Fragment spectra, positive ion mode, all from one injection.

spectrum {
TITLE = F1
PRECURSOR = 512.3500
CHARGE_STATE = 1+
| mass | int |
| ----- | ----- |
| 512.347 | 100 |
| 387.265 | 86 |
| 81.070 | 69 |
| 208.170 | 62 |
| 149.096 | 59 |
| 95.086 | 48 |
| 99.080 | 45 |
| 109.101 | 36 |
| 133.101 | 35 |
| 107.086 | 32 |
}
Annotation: Low-mass fragments fit 133.101 C10H13+, 109.101 C8H13+, 107.086 C8H11+, 95.086 C7H11+, 81.070 C6H9+. Candidate ion formulas, none certain: C28H51NO5P+ (score 0.22, explains 100%). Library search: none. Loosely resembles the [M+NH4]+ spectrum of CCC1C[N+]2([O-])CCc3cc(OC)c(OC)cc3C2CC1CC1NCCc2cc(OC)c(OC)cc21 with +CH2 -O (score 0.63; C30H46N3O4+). It comes off at 4.1 min.

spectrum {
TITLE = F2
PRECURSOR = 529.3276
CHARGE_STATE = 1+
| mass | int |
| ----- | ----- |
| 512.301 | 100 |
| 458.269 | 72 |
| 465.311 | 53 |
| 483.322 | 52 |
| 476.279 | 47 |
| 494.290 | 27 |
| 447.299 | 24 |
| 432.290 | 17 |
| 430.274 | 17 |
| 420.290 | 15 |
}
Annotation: Mass differences fit NH3 to 512.301, H2O + NH3 to 494.290, CH2O2 to 483.322, CH2O2 + H2O to 465.311. Candidate ion formulas, none certain: C30H45N2O6+ (score 0.81, explains 100%); C28H46N2NaO6+ (score 0.12, explains 96%). Under C30H45N2O6+: fragment formulas: 512.301 C30H42NO6+, 494.290 C30H40NO5+, 483.322 C29H43N2O4+, 476.279 C30H38NO4+, 465.311 C29H41N2O3+, 458.269 C30H36NO3+, 447.299 C29H39N2O2+, 432.290 C29H38NO2+, 430.274 C29H36NO2+, 420.290 C28H38NO2+. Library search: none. It comes off at 4.1 min.

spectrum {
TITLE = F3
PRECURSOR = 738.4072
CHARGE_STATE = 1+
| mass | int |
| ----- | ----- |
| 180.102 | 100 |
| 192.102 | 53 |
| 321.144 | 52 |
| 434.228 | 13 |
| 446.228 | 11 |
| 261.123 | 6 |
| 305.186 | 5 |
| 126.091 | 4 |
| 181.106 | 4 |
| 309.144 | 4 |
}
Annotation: Best ion formula, uncertain: C39H56N5O9+. Estimated probability 0.66. It comes off at 4.1 min.
Annotated peaks: 446.228 C23H32N3O6+ | 434.228 C22H32N3O6+ | 321.144 C16H21N2O5+ | 305.186 C17H25N2O3+ | 261.123 C14H17N2O3+ | 192.102 C11H14NO2+ | 180.102 C10H14NO2+

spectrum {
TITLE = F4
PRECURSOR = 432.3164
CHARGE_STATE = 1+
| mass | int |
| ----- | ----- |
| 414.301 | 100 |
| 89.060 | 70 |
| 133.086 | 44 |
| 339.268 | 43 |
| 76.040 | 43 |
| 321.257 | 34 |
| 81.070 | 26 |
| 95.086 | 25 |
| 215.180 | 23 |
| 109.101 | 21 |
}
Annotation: Low-mass fragments fit 109.101 C8H13+, 95.086 C7H11+, 89.060 C4H9O2+, 81.070 C6H9+, 76.040 C2H6NO2+. No formula scored well. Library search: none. It comes off at 4.1 min.

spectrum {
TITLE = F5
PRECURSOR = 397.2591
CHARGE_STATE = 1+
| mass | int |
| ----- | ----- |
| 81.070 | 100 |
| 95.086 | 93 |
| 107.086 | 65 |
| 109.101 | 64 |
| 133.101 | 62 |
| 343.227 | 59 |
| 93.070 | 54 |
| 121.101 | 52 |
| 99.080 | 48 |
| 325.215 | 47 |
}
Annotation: Likely formula C22H36O6 ([M+H]+, ion C22H37O6+). Estimated probability 0.70. It comes off at 4.1 min.
Annotated peaks: 343.227 C22H31O3+ loss of 3 H2O | 325.215 C22H29O2+ loss of H8O4 | 133.101 C10H13+ | 109.101 C8H13+ | 107.086 C8H11+ | 99.080 C6H11O+ | 95.086 C7H11+ | 93.070 C7H9+ | 81.070 C6H9+

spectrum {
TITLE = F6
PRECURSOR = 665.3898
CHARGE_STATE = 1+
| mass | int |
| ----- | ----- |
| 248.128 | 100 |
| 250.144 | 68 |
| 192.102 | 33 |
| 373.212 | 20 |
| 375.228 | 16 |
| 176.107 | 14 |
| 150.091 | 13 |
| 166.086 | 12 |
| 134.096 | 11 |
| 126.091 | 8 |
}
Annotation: Low-mass fragments fit 134.096 C9H12N+. No formula scored well. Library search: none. It comes off at 4.1 min.

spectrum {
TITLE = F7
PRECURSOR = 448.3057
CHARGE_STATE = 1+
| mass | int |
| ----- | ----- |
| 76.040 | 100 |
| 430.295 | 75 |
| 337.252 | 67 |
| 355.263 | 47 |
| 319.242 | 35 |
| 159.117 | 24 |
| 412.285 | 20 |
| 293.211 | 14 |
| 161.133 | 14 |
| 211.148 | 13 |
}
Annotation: The ion is C26H42NO5+. Class: Steroids and steroid derivatives. A better scan would help confirm this. Estimated probability 0.98. It comes off at 4.1 min.
Annotated peaks: 430.295 C26H40NO4+ loss of H2O | 412.285 C26H38NO3+ loss of 2 H2O | 355.263 C24H35O2+ loss of C2H7NO3 | 337.252 C24H33O+ loss of C2H9NO4 | 319.242 C24H31+ loss of C2H11NO5 | 293.211 C18H29O3+ loss of C8H13NO2 | 211.148 C16H19+ | 161.133 C12H17+ | 159.117 C12H15+ | 76.040 C2H6NO2+

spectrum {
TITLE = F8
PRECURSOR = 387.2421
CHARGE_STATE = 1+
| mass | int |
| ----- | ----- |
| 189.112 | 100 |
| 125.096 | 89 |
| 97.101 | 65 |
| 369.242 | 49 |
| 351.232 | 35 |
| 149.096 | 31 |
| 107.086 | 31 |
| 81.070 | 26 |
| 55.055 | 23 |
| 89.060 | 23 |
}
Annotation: Low-mass fragments fit 107.086 C8H11+, 97.101 C7H13+, 89.060 C4H9O2+, 81.070 C6H9+, 55.055 C4H7+. No formula scored well. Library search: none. It comes off at 4.1 min.

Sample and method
Organism or sample type: Homo sapiens
Instrument: Q Exactive
Sample: clinical group: healthy; extract: ethanol-water (9:1); method: C18 positive ESI, Q Exactive; material: feces
Study: Amerindians UrbanizationGradient
Tags: feces, urine, skin, urban
